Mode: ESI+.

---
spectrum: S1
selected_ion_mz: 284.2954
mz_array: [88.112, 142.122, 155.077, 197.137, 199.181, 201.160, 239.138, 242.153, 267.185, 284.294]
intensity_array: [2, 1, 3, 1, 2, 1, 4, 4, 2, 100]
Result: Tentative composition C18H38NO+. A better scan would help confirm this. Retention time: 3.0 min.

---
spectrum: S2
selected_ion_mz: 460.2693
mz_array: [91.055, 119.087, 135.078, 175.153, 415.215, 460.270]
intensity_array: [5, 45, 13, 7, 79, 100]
ion: ["C7H7+", "C9H11+", null, null, "C24H31O6+ loss of C2H7N", "C26H38NO6+ precursor"]
Result: Tentative composition C26H38NO6+. Retention time: 3.5 min.

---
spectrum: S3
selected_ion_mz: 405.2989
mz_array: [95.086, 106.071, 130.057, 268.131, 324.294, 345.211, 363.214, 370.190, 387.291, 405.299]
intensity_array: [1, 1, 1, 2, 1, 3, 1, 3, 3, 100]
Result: Tentative composition C25H41O4+. Retention time: 3.1 min.

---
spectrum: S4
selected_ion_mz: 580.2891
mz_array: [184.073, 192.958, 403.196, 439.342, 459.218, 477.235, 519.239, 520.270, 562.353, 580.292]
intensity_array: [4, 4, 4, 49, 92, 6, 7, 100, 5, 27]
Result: Mass differences fit C2H4O2 to 520.270. Candidate ion formulas, none certain: C28H47NNaO8S+ (score 0.18, explains 85%). Retention time: 2.6 min.

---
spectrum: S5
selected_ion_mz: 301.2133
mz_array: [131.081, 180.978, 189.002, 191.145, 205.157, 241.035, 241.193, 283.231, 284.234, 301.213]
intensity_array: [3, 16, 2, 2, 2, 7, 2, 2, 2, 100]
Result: Mass differences fit C2H4O2 to 241.193. Fragments with one fitting formula: 131.081 C5H11N2O2+. Retention time: 1.5 min.

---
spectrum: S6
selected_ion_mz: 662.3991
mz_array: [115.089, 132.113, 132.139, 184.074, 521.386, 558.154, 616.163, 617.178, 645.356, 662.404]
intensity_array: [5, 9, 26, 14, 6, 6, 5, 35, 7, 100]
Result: Fragments with one fitting formula: 132.139 C7H18NO+, 132.113 C5H14N3O+. Retention time: 2.1 min.

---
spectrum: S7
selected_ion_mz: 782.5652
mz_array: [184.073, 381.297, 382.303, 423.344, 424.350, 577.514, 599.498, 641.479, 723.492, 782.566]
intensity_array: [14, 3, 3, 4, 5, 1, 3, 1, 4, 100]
ion: [null, "C21H42NaO4+", null, "C24H48NaO4+", null, null, null, null, "C39H73NaO8P+ loss of C3H9N", "C42H82NNaO8P+ precursor"]
Result: Tentative composition C42H82NNaO8P+. Likely class: Glycerophospholipids. Retention time: 3.6 min.

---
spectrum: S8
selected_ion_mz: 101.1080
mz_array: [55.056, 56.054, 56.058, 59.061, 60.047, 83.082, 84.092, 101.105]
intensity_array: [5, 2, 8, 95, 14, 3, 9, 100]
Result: Mass differences fit C3H6 to 59.061. Fragments with one fitting formula: 59.061 C2H7N2+. Candidate ion formulas, none certain: C5H13N2+ (score 0.09, explains 39%). Retention time: 0.1 min.

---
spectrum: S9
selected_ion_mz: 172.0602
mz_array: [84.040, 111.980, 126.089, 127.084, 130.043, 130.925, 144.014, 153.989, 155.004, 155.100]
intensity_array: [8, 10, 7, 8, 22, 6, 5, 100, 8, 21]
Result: Tentative composition C7H10NO4+. This spectrum alone may not be enough to confirm it. Much of the strong signal is not assigned to this ion. Retention time: 0.3 min.

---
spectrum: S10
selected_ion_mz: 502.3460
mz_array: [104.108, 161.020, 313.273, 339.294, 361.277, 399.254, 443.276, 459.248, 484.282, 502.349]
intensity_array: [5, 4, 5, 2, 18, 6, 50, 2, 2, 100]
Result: Mass differences fit C3H9N to 443.276. Fragments with one fitting formula: 104.108 C5H14NO+. Retention time: 1.6 min.

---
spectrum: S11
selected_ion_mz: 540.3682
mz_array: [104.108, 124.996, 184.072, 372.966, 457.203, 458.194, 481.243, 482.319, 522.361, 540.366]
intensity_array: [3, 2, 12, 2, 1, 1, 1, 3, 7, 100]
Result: Mass differences fit H2O to 522.361. Fragments with one fitting formula: 104.108 C5H14NO+. Retention time: 1.9 min.

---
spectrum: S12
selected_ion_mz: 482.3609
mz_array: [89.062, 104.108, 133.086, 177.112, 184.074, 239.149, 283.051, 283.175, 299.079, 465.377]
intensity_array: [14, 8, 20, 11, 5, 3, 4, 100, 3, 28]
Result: Tentative composition C24H53NO6P+. Retention time: 2.1 min.

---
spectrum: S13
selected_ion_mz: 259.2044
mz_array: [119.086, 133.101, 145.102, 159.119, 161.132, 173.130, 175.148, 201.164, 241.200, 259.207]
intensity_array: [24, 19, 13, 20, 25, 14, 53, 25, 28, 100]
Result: Fragments with one fitting formula: 145.102 C11H13+, 119.086 C9H11+. Retention time: 2.1 min.

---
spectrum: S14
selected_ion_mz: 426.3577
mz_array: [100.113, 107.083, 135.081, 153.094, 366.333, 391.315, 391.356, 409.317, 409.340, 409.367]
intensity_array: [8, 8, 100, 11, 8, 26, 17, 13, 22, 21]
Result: Fragments with one fitting formula: 135.081 C9H11O+, 100.113 C6H14N+. Candidate ion formulas, none certain: C25H48NO4+ (score 0.26, explains 37%). Retention time: 3.6 min.

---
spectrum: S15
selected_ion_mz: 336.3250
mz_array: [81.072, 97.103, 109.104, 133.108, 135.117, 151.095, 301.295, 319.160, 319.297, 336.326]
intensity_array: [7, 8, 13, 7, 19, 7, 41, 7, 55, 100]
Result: Fragments with one fitting formula: 135.117 C10H15+. Retention time: 2.0 min.

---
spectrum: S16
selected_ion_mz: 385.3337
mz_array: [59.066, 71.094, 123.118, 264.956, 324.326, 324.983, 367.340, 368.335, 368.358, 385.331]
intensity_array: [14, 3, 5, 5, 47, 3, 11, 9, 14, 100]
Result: Tentative composition C23H45O4+. This ion alone may not settle the call. Retention time: 3.5 min.

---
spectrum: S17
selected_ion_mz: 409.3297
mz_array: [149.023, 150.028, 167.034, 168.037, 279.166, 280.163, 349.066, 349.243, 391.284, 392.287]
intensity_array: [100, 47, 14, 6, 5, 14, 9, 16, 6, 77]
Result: Tentative composition C25H45O4+. This ion alone may not settle the call. Retention time: 3.6 min.

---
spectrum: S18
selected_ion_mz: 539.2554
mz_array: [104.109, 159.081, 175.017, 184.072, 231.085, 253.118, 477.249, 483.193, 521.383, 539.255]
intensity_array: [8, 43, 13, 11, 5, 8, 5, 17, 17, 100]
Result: Mass differences fit C4H8 to 483.193. Retention time: 2.9 min.

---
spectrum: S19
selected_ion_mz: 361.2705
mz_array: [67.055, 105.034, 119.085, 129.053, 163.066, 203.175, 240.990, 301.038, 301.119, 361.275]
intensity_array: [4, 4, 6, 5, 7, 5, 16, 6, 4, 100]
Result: Fragments with one fitting formula: 119.085 C9H11+, 67.055 C5H7+. Retention time: 1.2 min.

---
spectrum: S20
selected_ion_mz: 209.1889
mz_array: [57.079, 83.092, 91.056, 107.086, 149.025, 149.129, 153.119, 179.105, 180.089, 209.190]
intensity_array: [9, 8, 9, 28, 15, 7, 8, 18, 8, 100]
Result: Tentative composition C14H25O+. Retention time: 0.8 min.

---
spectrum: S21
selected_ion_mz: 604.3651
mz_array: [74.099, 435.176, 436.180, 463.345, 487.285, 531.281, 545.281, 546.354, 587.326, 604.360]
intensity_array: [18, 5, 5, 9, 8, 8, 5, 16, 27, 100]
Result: Unassigned. Retention time: 3.0 min.

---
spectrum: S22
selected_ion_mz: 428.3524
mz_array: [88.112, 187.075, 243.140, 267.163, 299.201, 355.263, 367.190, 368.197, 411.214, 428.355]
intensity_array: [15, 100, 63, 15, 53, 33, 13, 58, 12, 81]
ion: [null, "C12H11O2+", null, null, "C20H27O2+", "C24H35O2+ loss of C4H11N", null, null, null, "C28H46NO2+ precursor"]
Result: Tentative composition C28H46NO2+. A better scan would help confirm this. Retention time: 1.5 min.

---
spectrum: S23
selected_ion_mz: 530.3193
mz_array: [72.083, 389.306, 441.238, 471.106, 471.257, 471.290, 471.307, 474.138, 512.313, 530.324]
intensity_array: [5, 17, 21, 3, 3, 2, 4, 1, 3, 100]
ion: [null, "C25H41O3+", "C23H38O6P+ loss of C4H11NO", null, null, "C25H44O6P+ loss of C2H5NO", null, null, "C27H47NO6P+ loss of H2O", "C27H49NO7P+ precursor"]
Result: Probably LPE 22:4, C27H48NO7P, as [M+H]+. Retention time: 1.9 min.

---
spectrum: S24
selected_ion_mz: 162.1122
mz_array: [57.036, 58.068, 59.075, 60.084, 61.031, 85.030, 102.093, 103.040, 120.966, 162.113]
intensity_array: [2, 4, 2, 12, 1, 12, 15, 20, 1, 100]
ion: [null, null, null, null, null, null, "C5H12NO+ loss of C2H4O2", "C4H7O3+ loss of C3H9N", null, "C7H16NO3+ precursor"]
Result: Composition C7H16NO3+; not identified further. A better scan would help confirm this. Retention time: 0.4 min.

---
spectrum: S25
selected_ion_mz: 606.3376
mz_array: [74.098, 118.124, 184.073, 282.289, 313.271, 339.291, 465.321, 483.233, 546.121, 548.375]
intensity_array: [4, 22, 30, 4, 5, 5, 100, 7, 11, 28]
ion: [null, null, "C5H15NO4P+", null, null, "C21H39O3+", "C27H45O6+", "C21H40O10P+", null, null]
Result: Tentative composition C29H53NO10P+. Retention time: 2.0 min.

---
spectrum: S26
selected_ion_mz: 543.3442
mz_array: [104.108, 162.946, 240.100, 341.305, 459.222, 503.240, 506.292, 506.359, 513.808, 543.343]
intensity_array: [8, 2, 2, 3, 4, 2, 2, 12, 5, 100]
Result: Fragments with one fitting formula: 104.108 C5H14NO+. Retention time: 2.4 min.

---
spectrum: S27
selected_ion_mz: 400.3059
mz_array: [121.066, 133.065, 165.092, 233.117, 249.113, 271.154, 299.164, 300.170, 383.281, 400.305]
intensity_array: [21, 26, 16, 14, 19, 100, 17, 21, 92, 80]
ion: ["C8H9O+", "C9H9O+", "C10H13O2+", null, null, "C14H23O5+", null, null, "C22H39O5+ loss of NH3", "C22H42NO5+ precursor"]
Result: [M+NH4]+ of C22H38O5; best candidate, uncertain: Triton X-45(n=4), CC(C)(C)CC(C)(C)c1ccc(OCCOCCOCCOCCO)cc1. Likely class: Benzene and substituted derivatives. Retention time: 1.2 min.
Possible structures for C22H38O5 [M+NH4]+ (probability): Triton X-45(n=4), CC(C)(C)CC(C)(C)c1ccc(OCCOCCOCCOCCO)cc1 0.64; CCCCCC(C)(C)c1ccc(OCCOCCOCCOCCO)cc1 0.03; none of these 0.33

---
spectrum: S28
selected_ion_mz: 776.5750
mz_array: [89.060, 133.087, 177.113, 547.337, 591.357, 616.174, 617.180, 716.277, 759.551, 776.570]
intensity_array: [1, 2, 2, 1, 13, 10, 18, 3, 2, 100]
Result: Fragments with one fitting formula: 133.087 C6H13O3+, 89.060 C4H9O2+. Retention time: 1.3 min.

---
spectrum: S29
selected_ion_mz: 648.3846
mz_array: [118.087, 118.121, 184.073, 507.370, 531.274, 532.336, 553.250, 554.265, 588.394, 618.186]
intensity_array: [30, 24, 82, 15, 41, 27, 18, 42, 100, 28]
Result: Mass differences fit C2H8NO4P to 507.370. Fragments with one fitting formula: 118.087 C5H12NO2+. Retention time: 2.2 min.

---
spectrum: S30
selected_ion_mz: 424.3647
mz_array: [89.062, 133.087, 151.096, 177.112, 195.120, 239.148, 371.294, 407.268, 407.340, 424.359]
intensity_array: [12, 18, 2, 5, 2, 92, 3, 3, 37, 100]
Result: Mass differences fit NH3 to 407.340. Fragments with one fitting formula: 133.087 C6H13O3+. Retention time: 1.6 min.

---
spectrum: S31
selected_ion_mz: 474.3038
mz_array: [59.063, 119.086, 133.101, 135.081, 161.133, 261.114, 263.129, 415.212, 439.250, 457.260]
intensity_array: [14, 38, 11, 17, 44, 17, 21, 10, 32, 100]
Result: Fragments with one fitting formula: 161.133 C12H17+, 135.081 C9H11O+, 133.101 C10H13+, 119.086 C9H11+. Retention time: 1.0 min.

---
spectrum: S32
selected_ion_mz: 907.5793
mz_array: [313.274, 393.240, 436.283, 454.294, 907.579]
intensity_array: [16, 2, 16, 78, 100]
ion: ["C19H37O3+", null, null, null, "C42H89N2O14P2+ precursor"]
Result: Tentatively the lipid LPE 16:0 (C21H44NO7P, [2M+H]+). This ion alone may not settle the call. Retention time: 1.8 min.

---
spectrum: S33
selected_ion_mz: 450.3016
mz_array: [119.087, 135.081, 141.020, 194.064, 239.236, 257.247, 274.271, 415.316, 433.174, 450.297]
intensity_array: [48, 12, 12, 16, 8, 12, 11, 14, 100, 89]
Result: Mass differences fit C6H8O6 to 274.271. Fragments with one fitting formula: 135.081 C9H11O+, 119.087 C9H11+. Retention time: 1.0 min.

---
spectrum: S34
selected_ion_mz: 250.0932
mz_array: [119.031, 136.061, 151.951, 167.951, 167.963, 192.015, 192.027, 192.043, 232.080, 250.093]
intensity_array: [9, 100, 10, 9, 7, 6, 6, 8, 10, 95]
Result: Candidate ion formulas, none certain: C9H16NO7+ (score 0.34, explains 38%). Retention time: 0.4 min.

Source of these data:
Source: Mus musculus
This injection: treatment: 5% ethanol diet, 10 days; genotype: control (shLacz adenovirus); method: positive mode; material: liver tissue (pooled)
Title: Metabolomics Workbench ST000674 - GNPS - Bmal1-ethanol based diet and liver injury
